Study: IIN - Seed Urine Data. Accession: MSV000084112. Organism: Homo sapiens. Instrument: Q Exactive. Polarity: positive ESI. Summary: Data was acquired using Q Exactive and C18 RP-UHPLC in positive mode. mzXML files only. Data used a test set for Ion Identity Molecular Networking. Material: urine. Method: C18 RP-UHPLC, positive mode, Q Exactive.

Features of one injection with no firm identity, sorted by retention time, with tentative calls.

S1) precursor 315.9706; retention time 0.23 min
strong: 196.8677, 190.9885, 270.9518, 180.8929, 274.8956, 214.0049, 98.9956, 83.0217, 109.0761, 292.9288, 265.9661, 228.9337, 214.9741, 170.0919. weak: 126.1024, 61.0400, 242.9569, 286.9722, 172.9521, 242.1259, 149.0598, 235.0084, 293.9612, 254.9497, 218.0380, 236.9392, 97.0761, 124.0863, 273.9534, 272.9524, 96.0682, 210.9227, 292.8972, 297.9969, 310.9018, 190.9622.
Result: Likely inorganic or metal-containing ion. A better scan would help confirm this. Confidence 0.73.

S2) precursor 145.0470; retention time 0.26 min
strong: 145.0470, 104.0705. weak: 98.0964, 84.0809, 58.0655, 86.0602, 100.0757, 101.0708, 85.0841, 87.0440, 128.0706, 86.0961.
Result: Formula: undetermined. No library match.

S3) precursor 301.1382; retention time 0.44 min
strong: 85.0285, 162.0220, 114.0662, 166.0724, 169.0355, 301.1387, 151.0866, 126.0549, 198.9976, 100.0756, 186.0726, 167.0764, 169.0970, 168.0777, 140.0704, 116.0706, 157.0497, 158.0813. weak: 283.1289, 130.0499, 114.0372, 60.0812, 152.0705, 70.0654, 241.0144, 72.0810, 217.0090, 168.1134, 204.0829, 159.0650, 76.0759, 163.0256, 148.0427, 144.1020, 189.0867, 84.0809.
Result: Mass differences fit H2O to 283.1289, C5H8O4 to 169.0970. Fragments with one fitting formula: 169.0970 C8H13N2O2+, 166.0724 C6H8N5O+, 158.0813 C7H12NO3+, 157.0497 C7H9O4+, 152.0705 C8H10NO2+, 151.0866 C8H11N2O+, 144.1020 C7H14NO2+, 140.0704 C7H10NO2+, 130.0499 C5H8NO3+, 126.0549 C6H8NO2+, 116.0706 C5H10NO2+, 114.0662 C4H8N3O+, 100.0756 C5H10NO+, 85.0285 C4H5O2+, 84.0809 C5H10N+, 76.0759 C3H10NO+, 72.0810 C4H10N+, 70.0654 C4H8N+, 60.0812 C3H10N+. Possible markers: 85.0285 (the acylcarnitine marker). Formula: undetermined. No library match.

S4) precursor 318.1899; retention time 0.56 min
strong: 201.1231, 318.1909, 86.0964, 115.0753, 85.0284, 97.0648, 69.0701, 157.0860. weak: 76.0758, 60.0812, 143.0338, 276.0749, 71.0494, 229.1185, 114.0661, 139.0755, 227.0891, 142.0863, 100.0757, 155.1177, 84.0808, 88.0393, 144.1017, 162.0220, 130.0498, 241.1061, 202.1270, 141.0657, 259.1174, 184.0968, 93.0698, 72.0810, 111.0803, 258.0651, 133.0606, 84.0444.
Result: Ion C15H28NO6+, likely [M+H]+ of C15H27NO6; structure open. Confidence 0.85.
Peak assignments: 318.1909: precursor | 259.1174: C12H19O6+ (C3H9N lost) | 241.1061: C12H17O5+ (C3H11NO lost) | 184.0968: C9H14NO3+ (C6H14O3 lost) | 157.0860: C8H13O3+ (C7H15NO3 lost) | 144.1017: C7H14NO2+ (C8H14O4 lost) | 143.0338: C6H7O4+ (C9H21NO2 lost) | 142.0863: C7H12NO2+ (C8H16O4 lost) | 139.0755: C8H11O2+ (C7H17NO4 lost) | 130.0498: C5H8NO3+ (C10H20O3 lost) | 115.0753: C6H11O2+ | 100.0757: C5H10NO+ | 97.0648: C6H9O+ | 93.0698: C7H9+ | 88.0393: C3H6NO2+ | 86.0964: C5H12N+ | 85.0284: C4H5O2+ | 84.0808: C5H10N+ | 76.0758: C3H10NO+ | 72.0810: C4H10N+ | 71.0494: C4H7O+ | 69.0701: C5H9+ | 60.0812: C3H10N+

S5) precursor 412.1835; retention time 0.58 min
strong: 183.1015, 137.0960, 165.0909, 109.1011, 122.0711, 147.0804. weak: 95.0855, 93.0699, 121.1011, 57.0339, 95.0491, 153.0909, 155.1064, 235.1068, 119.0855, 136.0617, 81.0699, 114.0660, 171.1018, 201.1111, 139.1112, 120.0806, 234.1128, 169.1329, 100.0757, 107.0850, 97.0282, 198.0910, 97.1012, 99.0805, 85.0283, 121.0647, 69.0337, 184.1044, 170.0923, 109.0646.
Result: Fragments with one fitting formula: 171.1018 C9H15O3+, 170.0923 C7H12N3O2+, 155.1064 C9H15O2+, 137.0960 C9H13O+, 136.0617 C5H6N5+, 122.0711 C6H8N3+, 121.1011 C9H13+, 121.0647 C8H9O+, 120.0806 C8H10N+, 119.0855 C9H11+, 114.0660 C4H8N3O+, 109.1011 C8H13+, 109.0646 C7H9O+, 107.0850 C8H11+, 100.0757 C5H10NO+, 99.0805 C6H11O+, 97.1012 C7H13+, 97.0282 C5H5O2+, 95.0855 C7H11+, 95.0491 C6H7O+, 93.0699 C7H9+, 85.0283 C4H5O2+, 81.0699 C6H9+, 69.0337 C4H5O+, 57.0339 C3H5O+. Formula: undetermined. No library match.

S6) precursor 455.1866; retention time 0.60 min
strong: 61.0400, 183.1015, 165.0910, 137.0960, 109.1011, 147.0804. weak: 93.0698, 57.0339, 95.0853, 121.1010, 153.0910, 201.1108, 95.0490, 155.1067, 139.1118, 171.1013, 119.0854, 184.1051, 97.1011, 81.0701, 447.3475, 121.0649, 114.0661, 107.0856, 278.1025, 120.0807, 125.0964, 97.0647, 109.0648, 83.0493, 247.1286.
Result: Tentative formulas, best first: C17H31N2O12+, score 0.79. The first would be C17H30N2O12 as [M+H]+. If C17H31N2O12+: peaks explained: 183.1015 C10H15O3+, 171.1013 C9H15O3+, 165.0910 C10H13O2+, 155.1067 C9H15O2+, 153.0910 C9H13O2+, 147.0804 C10H11O+, 139.1118 C9H15O+, 137.0960 C9H13O+, 121.1010 C9H13+, 121.0649 C8H9O+, 119.0854 C9H11+, 109.1011 C8H13+, 97.1011 C7H13+, 95.0853 C7H11+, 95.0490 C6H7O+, 93.0698 C7H9+, 81.0701 C6H9+, 57.0339 C3H5O+. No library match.

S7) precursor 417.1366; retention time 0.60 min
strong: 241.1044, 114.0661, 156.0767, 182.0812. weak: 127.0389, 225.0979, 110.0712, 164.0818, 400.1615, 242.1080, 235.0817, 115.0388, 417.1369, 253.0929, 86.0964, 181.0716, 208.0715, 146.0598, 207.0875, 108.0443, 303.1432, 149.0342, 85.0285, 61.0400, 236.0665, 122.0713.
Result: Mass differences fit C6H8O6 to 241.1044. Fragments with one fitting formula: 156.0767 C6H10N3O2+, 127.0389 C6H7O3+, 114.0661 C4H8N3O+, 110.0712 C5H8N3+. Tentative formulas, best first: C14H21N6O9+, score 0.10. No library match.

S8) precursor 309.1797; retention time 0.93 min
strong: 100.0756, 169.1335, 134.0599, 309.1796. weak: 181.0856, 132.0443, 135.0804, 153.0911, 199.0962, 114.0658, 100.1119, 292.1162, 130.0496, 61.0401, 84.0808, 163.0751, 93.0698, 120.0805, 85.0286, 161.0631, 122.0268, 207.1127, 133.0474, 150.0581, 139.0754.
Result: Fragments with one fitting formula: 169.1335 C9H17N2O+, 135.0804 C9H11O+, 130.0496 C5H8NO3+, 114.0658 C4H8N3O+, 100.1119 C6H14N+, 100.0756 C5H10NO+, 93.0698 C7H9+, 84.0808 C5H10N+. Tentative formulas, best first: C16H25N2O4+, score 0.28. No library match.

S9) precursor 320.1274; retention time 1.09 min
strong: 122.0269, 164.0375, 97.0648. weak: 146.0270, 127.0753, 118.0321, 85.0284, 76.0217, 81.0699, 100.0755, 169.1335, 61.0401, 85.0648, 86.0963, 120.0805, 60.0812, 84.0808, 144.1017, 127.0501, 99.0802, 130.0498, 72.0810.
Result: Tentative composition C12H22N3O5S+. Confidence 0.63.
Peak assignments: 169.1335: C9H17N2O+ (C3H5NO4S lost) | 164.0375: C5H10NO3S+ (C7H12N2O2 lost) | 146.0270: C5H8NO2S+ (C7H14N2O3 lost) | 127.0753: C7H11O2+ (C5H11N3O3S lost) | 122.0269: C3H8NO2S+ (C9H14N2O3 lost) | 118.0321: C4H8NOS+ | 100.0755: C5H10NO+ | 97.0648: C6H9O+ | 85.0284: C4H5O2+ | 81.0699: C6H9+ | 76.0217: C2H6NS+

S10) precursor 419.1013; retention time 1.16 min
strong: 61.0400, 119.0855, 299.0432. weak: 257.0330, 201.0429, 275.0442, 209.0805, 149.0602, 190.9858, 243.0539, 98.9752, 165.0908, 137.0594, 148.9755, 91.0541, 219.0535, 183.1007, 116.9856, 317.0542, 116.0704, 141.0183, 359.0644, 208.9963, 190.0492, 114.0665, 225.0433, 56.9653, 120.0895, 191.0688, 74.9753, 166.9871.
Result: Fragments with one fitting formula: 119.0855 C9H11+, 91.0541 C7H7+. Formula: undetermined. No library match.

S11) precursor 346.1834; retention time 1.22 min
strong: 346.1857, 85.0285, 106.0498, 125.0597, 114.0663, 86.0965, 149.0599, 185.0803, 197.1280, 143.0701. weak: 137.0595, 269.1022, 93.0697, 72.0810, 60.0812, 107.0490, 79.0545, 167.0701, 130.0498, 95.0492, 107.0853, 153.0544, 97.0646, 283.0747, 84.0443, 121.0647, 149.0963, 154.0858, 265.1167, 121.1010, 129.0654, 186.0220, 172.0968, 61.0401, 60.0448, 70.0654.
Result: Tentative composition C16H28NO7+. Confidence 0.58.
Peak assignments: 346.1857: precursor | 269.1022: C13H17O6+ (C3H11NO lost) | 185.0803: C9H13O4+ (C7H15NO3 lost) | 172.0968: C8H14NO3+ (C8H14O4 lost) | 167.0701: C9H11O3+ (C7H17NO4 lost) | 154.0858: C8H12NO2+ (C8H16O5 lost) | 153.0544: C8H9O3+ (C8H19NO4 lost) | 149.0963: C10H13O+ (C6H15NO6 lost) | 149.0599: C9H9O2+ (C7H19NO5 lost) | 143.0701: C7H11O3+ | 137.0595: C8H9O2+ | 130.0498: C5H8NO3+ | 125.0597: C7H9O2+ | 121.1010: C9H13+ | 121.0647: C8H9O+ | 107.0853: C8H11+ | 107.0490: C7H7O+ | 106.0498: C3H8NO3+ | 97.0646: C6H9O+ | 95.0492: C6H7O+ | 93.0697: C7H9+ | 86.0965: C5H12N+ | 85.0285: C4H5O2+ | 84.0443: C4H6NO+ | 79.0545: C6H7+ | 72.0810: C4H10N+ | 70.0654: C4H8N+ | 60.0812: C3H10N+ | 60.0448: C2H6NO+

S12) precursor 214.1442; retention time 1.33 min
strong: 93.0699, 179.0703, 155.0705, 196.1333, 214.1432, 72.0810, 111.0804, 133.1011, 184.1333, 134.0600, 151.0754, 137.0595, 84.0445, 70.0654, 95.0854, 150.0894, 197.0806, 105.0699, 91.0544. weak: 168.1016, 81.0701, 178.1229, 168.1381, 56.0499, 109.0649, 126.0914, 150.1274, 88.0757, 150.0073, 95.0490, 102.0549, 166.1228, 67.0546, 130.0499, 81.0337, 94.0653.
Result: Ion C11H20NO3+, likely [M+H]+ of C11H19NO3; structure open. Confidence 0.81.
Peak assignments: 214.1432: precursor | 196.1333: C11H18NO2+ (H2O lost) | 184.1333: C10H18NO2+ (CH2O lost) | 178.1229: C11H16NO+ (2 H2O lost) | 168.1381: C10H18NO+ (CH2O2 lost) | 168.1016: C9H14NO2+ (C2H6O lost) | 166.1228: C10H16NO+ (CH4O2 lost) | 155.0705: C8H11O3+ (C3H9N lost) | 151.0754: C9H11O2+ (C2H9NO lost) | 150.1274: C10H16N+ (CH2O2 + H2O lost) | 137.0595: C8H9O2+ (C3H11NO lost) | 134.0600: C8H8NO+ (C3H12O2 lost) | 133.1011: C10H13+ (CH7NO3 lost) | 130.0499: C5H8NO3+ (C6H12 lost) | 126.0914: C7H12NO+ (C4H8O2 lost) | 111.0804: C7H11O+ (C4H9NO2 lost) | 109.0649: C7H9O+ (C4H11NO2 lost) | 105.0699: C8H9+ (C3H11NO3 lost) | 102.0549: C4H8NO2+ (C7H12O lost) | 95.0854: C7H11+ (C4H9NO3 lost) | 95.0490: C6H7O+ (C5H13NO2 lost) | 94.0653: C6H8N+ (C5H12O3 lost) | 93.0699: C7H9+ (C4H11NO3 lost) | 91.0544: C7H7+ (C4H13NO3 lost) | 88.0757: C4H10NO+ (C7H10O2 lost) | 84.0445: C4H6NO+ (C7H14O2 lost) | 81.0701: C6H9+ (C5H11NO3 lost) | 81.0337: C5H5O+ (C6H15NO2 lost) | 72.0810: C4H10N+ (C7H10O3 lost) | 70.0654: C4H8N+ (C7H12O3 lost) | 67.0546: C5H7+ (C6H13NO3 lost) | 56.0499: C3H6N+ (C8H14O3 lost)

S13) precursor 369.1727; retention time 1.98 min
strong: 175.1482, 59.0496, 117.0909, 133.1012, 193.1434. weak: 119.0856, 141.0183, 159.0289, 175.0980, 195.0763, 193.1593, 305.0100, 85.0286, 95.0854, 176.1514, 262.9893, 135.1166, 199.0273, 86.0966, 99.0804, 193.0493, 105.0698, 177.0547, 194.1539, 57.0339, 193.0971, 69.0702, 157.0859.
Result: Fragments with one fitting formula: 159.0289 C6H7O5+, 141.0183 C6H5O4+, 133.1012 C10H13+, 119.0856 C9H11+, 117.0909 C6H13O2+, 59.0496 C3H7O+. Formula: undetermined. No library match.

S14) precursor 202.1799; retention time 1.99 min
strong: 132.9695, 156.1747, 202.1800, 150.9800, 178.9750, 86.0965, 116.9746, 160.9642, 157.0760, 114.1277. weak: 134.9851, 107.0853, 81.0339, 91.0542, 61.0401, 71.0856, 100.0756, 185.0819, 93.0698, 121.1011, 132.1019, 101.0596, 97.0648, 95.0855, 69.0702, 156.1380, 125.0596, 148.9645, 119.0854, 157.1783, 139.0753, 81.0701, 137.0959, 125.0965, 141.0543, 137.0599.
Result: Ion C11H24NO2+, likely [M+H]+ of C11H23NO2; structure open. Some main peaks are unassigned, so the spectrum may be mixed.

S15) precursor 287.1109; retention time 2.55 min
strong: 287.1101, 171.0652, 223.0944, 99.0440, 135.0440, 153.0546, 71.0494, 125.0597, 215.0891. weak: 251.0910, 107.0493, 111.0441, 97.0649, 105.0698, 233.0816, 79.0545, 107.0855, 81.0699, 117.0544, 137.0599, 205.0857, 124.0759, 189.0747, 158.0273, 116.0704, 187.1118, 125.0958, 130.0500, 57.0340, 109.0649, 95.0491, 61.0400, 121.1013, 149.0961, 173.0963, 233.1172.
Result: Mass differences fit 2 H2O to 251.0910, CH2O2 + H2O to 223.0944. Fragments with one fitting formula: 171.0652 C8H11O4+, 153.0546 C8H9O3+, 149.0961 C10H13O+, 130.0500 C5H8NO3+, 125.0958 C8H13O+, 125.0597 C7H9O2+, 124.0759 C7H10NO+, 121.1013 C9H13+, 117.0544 C5H9O3+, 116.0704 C5H10NO2+, 111.0441 C6H7O2+, 109.0649 C7H9O+, 107.0855 C8H11+, 107.0493 C7H7O+, 105.0698 C8H9+, 99.0440 C5H7O2+, 97.0649 C6H9O+, 95.0491 C6H7O+, 81.0699 C6H9+, 79.0545 C6H7+, 71.0494 C4H7O+, 57.0340 C3H5O+. Formula: undetermined. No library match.

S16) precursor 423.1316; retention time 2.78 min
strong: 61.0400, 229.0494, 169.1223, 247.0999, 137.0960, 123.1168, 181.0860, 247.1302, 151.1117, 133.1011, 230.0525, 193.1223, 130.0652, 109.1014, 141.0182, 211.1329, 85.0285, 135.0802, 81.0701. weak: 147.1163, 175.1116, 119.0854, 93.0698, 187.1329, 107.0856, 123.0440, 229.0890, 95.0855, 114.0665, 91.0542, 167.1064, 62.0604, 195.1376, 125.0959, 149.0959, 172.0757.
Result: Tentative composition C20H24ClN2O6+. Confidence 0.58.
Peak assignments: 247.0999: C14H16ClN2+ (C6H8O6 lost) | 229.0890: C17H11N+• | 229.0494: C13H9O4+ (C7H15ClN2O2 lost) | 211.1329: C12H19O3+ | 195.1376: C12H19O2+ | 193.1223: C12H17O2+ | 187.1329: C10H19O3+ | 181.0860: C10H13O3+ | 175.1116: C12H15O+ | 172.0757: C11H10NO+ | 169.1223: C10H17O2+ | 167.1064: C10H15O2+ | 151.1117: C10H15O+ | 149.0959: C10H13O+ | 147.1163: C11H15+ | 141.0182: C6H5O4+ | 137.0960: C9H13O+ | 135.0802: C9H11O+ | 133.1011: C10H13+ | 130.0652: C9H8N+ | 125.0959: C8H13O+ | 123.1168: C9H15+ | 123.0440: C7H7O2+ | 119.0854: C9H11+ | 109.1014: C8H13+ | 107.0856: C8H11+ | 95.0855: C7H11+ | 93.0698: C7H9+ | 91.0542: C7H7+ | 85.0285: C4H5O2+ | 81.0701: C6H9+ | 62.0604: C2H8NO+
